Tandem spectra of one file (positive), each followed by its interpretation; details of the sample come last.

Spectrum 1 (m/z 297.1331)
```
105.070/12 (C8H9+)
133.065/100 (C9H9O+)
134.071/11
194.949/6
248.942/5
```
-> Ion C15H21O6+, likely [M+H]+ of C15H20O6; structure open. A better scan would help confirm this. Estimated probability 0.87. RT = 326 s

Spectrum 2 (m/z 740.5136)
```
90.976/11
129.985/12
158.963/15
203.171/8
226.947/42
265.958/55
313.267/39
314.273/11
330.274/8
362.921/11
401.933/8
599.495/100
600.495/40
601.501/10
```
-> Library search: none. No formula scored well. Precursor loses C2H8NO4P to 599.495. RT = 671 s

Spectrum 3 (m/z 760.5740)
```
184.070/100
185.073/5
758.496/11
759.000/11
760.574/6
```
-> Best ion formula, uncertain: C42H81NO8P+. The selected precursor is its M+2 isotope peak. RT = 511 s

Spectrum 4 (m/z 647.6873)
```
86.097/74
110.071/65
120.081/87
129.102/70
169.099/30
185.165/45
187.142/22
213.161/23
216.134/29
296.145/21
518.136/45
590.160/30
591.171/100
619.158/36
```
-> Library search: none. No formula scored well. By mass alone: 120.081 C8H10N+, 86.097 C5H12N+. Possible markers: 120.081 (phenylalanine immonium), 86.097 (leucine or isoleucine immonium). RT = 261 s

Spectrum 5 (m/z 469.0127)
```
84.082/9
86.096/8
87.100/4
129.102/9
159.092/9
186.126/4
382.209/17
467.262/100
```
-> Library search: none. No formula scored well. By mass alone: 86.096 C5H12N+, 84.082 C5H10N+. RT = 188 s

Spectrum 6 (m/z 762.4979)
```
101.069/23
120.965/19
158.963/18
164.006/48 (C2H8NNaO4P+)
216.920/24
226.948/100
265.960/17
352.896/20
599.493/23
621.482/58 (C39H66NaO4+)
622.482/20
625.512/43 (C39H70NaO4+)
719.455/29 (C39H69NaO8P+ (loss of C2H5N))
762.493/30 (precursor)
```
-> Best ion formula, uncertain: C41H74NNaO8P+. Estimated probability 0.88. RT = 689 s

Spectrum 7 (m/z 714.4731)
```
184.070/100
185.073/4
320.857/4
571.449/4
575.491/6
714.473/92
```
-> Best ion formula, uncertain: C38H69NO9P+. A better scan would help confirm this. RT = 518 s

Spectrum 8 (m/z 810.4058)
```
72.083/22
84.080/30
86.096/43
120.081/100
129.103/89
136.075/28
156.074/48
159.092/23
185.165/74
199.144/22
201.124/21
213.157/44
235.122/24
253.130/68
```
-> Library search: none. No formula scored well. By mass alone: 129.103 C6H13N2O+, 120.081 C8H10N+, 86.096 C5H12N+, 84.080 C5H10N+. Possible markers: 120.081 (phenylalanine immonium), 86.096 (leucine or isoleucine immonium), 84.080 (lysine or pipecolate immonium). RT = 244 s

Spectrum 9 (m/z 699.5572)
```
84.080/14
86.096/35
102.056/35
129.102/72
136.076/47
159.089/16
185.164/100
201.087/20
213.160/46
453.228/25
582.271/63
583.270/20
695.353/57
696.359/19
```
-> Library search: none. No formula scored well. By mass alone: 102.056 C4H8NO2+, 86.096 C5H12N+, 84.080 C5H10N+. Possible markers: 86.096 (leucine or isoleucine immonium). RT = 224 s

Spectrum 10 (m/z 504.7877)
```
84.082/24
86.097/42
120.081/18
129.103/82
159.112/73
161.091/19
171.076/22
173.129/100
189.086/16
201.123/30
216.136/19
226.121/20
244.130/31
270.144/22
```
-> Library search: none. No formula scored well. By mass alone: 161.091 C6H13N2O3+, 129.103 C6H13N2O+, 120.081 C8H10N+, 86.097 C5H12N+, 84.082 C5H10N+. Possible markers: 120.081 (phenylalanine immonium), 86.097 (leucine or isoleucine immonium), 84.082 (lysine or pipecolate immonium). RT = 246 s

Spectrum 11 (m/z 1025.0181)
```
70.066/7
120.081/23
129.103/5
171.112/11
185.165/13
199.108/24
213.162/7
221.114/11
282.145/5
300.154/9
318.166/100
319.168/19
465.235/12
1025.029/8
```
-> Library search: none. No formula scored well. By mass alone: 120.081 C8H10N+, 70.066 C4H8N+. Possible markers: 120.081 (phenylalanine immonium). RT = 243 s

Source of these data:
Species: Mus musculus
Mass spectrometer: impact
Preparation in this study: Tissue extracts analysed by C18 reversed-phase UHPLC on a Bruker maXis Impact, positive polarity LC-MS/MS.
Method: C18 RP-UHPLC positive maXis Impact
Material: vagina
Tags: SEED Grants, Mouse, Metabolomics, Vaginal Microbiome
